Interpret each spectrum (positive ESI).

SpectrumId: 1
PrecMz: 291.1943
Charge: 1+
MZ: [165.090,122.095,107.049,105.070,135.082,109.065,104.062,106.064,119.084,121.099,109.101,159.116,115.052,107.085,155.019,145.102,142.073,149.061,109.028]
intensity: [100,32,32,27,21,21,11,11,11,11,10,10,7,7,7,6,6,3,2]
ion: ["C10H13O2+",null,"C7H7O+","C8H9+",null,"C7H9O+",null,null,"C9H11+","C9H13+","C8H13+","C12H15+",null,"C8H11+",null,"C11H13+",null,null,null]
Result: Best ion formula, uncertain: C18H27O3+. Estimated probability 0.55. Observed at 774 s.

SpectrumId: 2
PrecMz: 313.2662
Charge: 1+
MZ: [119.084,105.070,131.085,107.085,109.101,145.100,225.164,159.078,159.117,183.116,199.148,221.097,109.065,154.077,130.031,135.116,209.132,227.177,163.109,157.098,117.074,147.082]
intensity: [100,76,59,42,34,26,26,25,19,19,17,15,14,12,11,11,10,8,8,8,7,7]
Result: Tentative formulas, best first: C21H33N2+ (71% of fragment height); C18H37N2S+ (57% of fragment height). Small ions: 159.117 C12H15+, 109.101 C8H13+, 107.085 C8H11+, 105.070 C8H9+. Observed at 774 s.

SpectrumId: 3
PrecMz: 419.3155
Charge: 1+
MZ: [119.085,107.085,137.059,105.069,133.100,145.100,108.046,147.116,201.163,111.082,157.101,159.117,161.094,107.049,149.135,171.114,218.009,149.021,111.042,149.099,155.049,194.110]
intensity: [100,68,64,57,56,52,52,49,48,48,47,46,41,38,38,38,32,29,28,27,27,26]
ion: ["C9H11+","C8H11+","C8H9O2+","C8H9+","C10H13+","C11H13+",null,"C11H15+","C15H21+",null,"C12H13+","C12H15+","C11H13O+","C7H7O+",null,null,null,"C8H5O3+",null,null,"C11H7O+",null]
Result: Best ion formula, uncertain: C26H43O4+. Estimated probability 0.81. Observed at 775 s.

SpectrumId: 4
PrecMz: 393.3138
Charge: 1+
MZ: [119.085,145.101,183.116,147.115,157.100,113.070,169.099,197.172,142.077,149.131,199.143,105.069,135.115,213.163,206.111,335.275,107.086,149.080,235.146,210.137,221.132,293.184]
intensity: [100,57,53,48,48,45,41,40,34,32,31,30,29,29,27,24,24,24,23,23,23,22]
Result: Small ions: 145.101 C11H13+, 113.070 C5H9N2O+, 107.086 C8H11+, 105.069 C8H9+. Observed at 775 s.

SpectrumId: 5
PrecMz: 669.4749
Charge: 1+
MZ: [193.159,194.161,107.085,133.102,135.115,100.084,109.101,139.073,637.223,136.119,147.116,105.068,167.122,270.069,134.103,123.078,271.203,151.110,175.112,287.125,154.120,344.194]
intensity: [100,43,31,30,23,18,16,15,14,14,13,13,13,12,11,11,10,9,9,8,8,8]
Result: Small ions: 147.116 C11H15+, 133.102 C10H13+, 109.101 C8H13+, 107.085 C8H11+. Observed at 777 s.

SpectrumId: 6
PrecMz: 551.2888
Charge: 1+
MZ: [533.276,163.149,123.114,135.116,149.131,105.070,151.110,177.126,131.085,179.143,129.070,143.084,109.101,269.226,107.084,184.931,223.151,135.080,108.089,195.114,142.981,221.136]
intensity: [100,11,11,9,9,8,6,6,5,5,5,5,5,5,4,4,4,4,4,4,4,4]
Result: Tentative formulas, best first: C33H40N2NaO4+ (93% of fragment height). Top candidate: [M+Na]+ of C33H40N2O4. If C33H40N2NaO4+: fragments: 533.276 C33H38N2NaO3+, 269.226 C20H29+, 179.143 C12H19O+, 177.126 C12H17O+, 163.149 C12H19+, 151.110 C8H16NaO+, 149.131 C11H17+, 143.084 C11H11+, 135.116 C10H15+, 135.080 C9H11O+, 131.085 C10H11+, 129.070 C10H9+, 109.101 C8H13+, 105.070 C8H9+. Losses from the precursor: H2O to 533.276. Observed at 779 s.

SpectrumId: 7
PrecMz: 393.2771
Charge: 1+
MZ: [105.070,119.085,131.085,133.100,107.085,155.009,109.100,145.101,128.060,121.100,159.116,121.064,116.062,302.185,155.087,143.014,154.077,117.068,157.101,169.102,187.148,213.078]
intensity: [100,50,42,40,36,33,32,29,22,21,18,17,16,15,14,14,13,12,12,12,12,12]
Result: Small ions: 169.102 C13H13+, 157.101 C12H13+, 145.101 C11H13+, 133.100 C10H13+, 131.085 C10H11+, 107.085 C8H11+, 105.070 C8H9+. Observed at 780 s.

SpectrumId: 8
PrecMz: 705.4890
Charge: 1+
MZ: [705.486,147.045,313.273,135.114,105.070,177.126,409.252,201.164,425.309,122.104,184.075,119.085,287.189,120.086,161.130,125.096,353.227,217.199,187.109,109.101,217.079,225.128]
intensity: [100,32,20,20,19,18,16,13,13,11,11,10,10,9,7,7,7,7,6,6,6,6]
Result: Small ions: 119.085 C9H11+, 109.101 C8H13+, 105.070 C8H9+. Observed at 781 s.

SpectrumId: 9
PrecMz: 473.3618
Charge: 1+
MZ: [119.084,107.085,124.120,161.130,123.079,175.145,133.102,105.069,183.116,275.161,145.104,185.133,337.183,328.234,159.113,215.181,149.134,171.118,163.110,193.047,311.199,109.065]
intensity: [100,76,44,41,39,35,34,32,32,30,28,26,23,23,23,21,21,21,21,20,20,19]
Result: Composition C30H49O4+; not identified further. Observed at 782 s.

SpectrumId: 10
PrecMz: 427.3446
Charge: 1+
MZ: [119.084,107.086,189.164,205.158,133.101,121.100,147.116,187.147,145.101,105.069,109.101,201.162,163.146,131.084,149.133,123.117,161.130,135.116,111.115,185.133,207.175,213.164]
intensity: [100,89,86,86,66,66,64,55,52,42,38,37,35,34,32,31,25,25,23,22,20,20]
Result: Tentative formulas, best first: C25H47O5+ (89% of fragment height). Small ions: 149.133 C11H17+, 147.116 C11H15+, 145.101 C11H13+, 133.101 C10H13+, 123.117 C9H15+, 109.101 C8H13+, 107.086 C8H11+, 105.069 C8H9+. Observed at 782 s.

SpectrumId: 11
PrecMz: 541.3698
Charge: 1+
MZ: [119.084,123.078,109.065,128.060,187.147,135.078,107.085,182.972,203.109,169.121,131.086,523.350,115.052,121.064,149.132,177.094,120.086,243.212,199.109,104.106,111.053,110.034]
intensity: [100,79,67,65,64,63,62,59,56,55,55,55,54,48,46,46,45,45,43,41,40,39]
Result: Small ions: 149.132 C11H17+, 131.086 C10H11+, 104.106 C5H14NO+. Observed at 782 s.

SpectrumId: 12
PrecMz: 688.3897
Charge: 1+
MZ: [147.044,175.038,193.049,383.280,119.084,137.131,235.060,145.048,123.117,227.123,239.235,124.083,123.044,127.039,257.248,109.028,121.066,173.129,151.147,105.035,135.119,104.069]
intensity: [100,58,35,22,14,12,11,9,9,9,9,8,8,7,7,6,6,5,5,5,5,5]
ion: ["C9H7O2+","C10H7O3+","C10H9O4+",null,"C9H11+","C10H17+","C12H11O5+","C6H9O4+","C9H15+",null,"C16H31O+",null,"C7H7O2+","C6H7O3+","C16H33O2+","C6H5O2+",null,null,"C11H19+","C7H5O+",null,null]
Result: Best ion formula, uncertain: C34H58NO13+. Estimated probability 0.57. Observed at 783 s.

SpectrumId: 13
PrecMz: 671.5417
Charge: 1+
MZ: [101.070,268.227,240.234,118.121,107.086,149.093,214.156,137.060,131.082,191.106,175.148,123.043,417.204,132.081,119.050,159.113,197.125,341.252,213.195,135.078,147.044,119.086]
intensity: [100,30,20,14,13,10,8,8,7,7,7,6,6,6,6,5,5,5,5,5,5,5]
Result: Small ions: 132.081 C9H10N+, 118.121 C6H16NO+, 107.086 C8H11+, 101.070 C4H9N2O+. Observed at 783 s.

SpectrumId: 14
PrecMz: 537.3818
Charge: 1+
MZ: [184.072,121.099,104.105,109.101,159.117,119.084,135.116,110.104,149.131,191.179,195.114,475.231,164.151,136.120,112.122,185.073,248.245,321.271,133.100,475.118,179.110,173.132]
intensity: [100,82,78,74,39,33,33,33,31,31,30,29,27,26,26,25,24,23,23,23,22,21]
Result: Small ions: 173.132 C13H17+, 159.117 C12H15+, 135.116 C10H15+, 133.100 C10H13+, 109.101 C8H13+, 104.105 C5H14NO+. Observed at 784 s.

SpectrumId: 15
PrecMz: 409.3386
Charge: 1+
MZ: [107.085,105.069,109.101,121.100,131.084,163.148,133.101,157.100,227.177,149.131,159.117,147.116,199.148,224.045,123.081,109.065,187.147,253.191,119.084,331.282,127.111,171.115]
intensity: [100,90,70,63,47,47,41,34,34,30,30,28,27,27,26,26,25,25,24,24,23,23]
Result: Tentative formulas, best first: C24H45N2O3+ (86% of fragment height). Small ions: 163.148 C12H19+, 159.117 C12H15+, 157.100 C12H13+, 133.101 C10H13+, 123.081 C8H11O+, 109.101 C8H13+, 109.065 C7H9O+, 107.085 C8H11+, 105.069 C8H9+. Observed at 784 s.

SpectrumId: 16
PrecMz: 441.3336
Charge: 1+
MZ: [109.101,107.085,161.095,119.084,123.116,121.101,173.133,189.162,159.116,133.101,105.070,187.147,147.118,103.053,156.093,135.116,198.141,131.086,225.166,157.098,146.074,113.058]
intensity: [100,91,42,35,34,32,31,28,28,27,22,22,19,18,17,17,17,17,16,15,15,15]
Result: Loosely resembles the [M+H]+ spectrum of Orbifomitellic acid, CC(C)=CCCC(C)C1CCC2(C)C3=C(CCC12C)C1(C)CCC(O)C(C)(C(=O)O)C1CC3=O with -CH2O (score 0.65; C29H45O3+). Small ions: 173.133 C13H17+, 159.116 C12H15+, 135.116 C10H15+, 133.101 C10H13+, 131.086 C10H11+, 123.116 C9H15+, 121.101 C9H13+, 109.101 C8H13+, 107.085 C8H11+, 105.070 C8H9+. Observed at 785 s.

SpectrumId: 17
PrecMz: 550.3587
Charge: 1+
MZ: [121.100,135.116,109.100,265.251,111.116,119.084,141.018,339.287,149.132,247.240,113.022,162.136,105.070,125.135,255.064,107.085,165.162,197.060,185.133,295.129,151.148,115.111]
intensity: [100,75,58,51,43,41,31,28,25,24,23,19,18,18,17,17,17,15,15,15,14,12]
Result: Tentative formulas, best first: C27H52NO10+ (92% of fragment height). Small ions: 151.148 C11H19+, 149.132 C11H17+, 111.116 C8H15+, 105.070 C8H9+. Observed at 786 s.

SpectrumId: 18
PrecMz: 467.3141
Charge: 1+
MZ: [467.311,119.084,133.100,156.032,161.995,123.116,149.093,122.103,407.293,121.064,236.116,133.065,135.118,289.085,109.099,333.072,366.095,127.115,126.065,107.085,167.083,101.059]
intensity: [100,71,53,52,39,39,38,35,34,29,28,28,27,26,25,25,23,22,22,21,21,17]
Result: Losses from the precursor: C2H4O2 to 407.293. Small ions: 123.116 C9H15+. Observed at 787 s.

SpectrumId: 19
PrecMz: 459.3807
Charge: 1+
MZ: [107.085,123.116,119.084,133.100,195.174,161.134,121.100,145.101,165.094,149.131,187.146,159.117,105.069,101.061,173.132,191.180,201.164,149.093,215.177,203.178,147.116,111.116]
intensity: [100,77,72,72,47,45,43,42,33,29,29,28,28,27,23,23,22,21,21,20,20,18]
ion: ["C8H11+","C9H15+","C9H11+","C10H13+","C13H23O+",null,"C9H13+","C11H13+",null,"C11H17+","C14H19+","C12H15+","C8H9+",null,"C13H17+","C14H23+","C15H21+",null,"C16H23+","C15H23+","C11H15+","C8H15+"]
Result: Best ion formula, uncertain: C30H51O3+. Estimated probability 0.79. Observed at 789 s.

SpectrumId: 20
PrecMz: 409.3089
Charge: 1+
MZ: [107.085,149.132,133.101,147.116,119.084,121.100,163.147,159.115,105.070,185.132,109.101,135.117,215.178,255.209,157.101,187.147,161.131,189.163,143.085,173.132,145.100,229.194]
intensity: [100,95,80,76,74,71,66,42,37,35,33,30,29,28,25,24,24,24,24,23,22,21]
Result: Tentative formulas, best first: C28H41O2+ (100% of fragment height); C23H41N2O4+ (96% of fragment height). If C28H41O2+: assigned ions: 255.209 C19H27+, 229.194 C17H25+, 215.178 C16H23+, 189.163 C14H21+, 187.147 C14H19+, 185.132 C14H17+, 173.132 C13H17+, 163.147 C12H19+, 161.131 C12H17+, 159.115 C12H15+, 157.101 C12H13+, 149.132 C11H17+, 147.116 C11H15+, 145.100 C11H13+, 143.085 C11H11+, 135.117 C10H15+, 133.101 C10H13+, 121.100 C9H13+, 119.084 C9H11+, 109.101 C8H13+, 107.085 C8H11+, 105.070 C8H9+. Observed at 790 s.

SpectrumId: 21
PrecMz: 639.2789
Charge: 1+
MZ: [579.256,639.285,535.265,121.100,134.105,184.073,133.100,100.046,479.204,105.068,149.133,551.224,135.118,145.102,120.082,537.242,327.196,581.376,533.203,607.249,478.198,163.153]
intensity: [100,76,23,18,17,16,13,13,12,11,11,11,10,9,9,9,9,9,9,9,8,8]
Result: Losses from the precursor: C2H4O2 to 579.256. Small ions: 149.133 C11H17+, 145.102 C11H13+, 133.100 C10H13+. Observed at 790 s.

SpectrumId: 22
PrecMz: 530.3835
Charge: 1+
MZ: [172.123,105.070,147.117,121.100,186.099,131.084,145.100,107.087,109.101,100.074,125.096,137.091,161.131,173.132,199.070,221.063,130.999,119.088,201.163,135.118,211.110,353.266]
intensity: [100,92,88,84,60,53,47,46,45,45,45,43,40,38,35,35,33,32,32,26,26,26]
ion: [null,"C8H9+","C11H15+","C9H13+",null,"C10H11+","C11H13+",null,"C8H13+","C5H10NO+","C8H13O+",null,"C12H17+","C13H17+",null,null,null,null,"C15H21+",null,"C15H15O+","C21H37O4+"]
Result: Best ion formula, uncertain: C32H52NO5+. Estimated probability 0.82. Observed at 791 s.

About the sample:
Sample origin: Oldenlandia diffusa
MS platform: 6545 Q-TOF LC/MS
Preparation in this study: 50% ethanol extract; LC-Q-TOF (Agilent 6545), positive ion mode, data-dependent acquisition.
Sample metadata: extract: 50% ethanol; material: herbal medicine (traditional Chinese medicine) extract
Project: TCM BHSSC 50% EtOH extract Positive ion data
Accession: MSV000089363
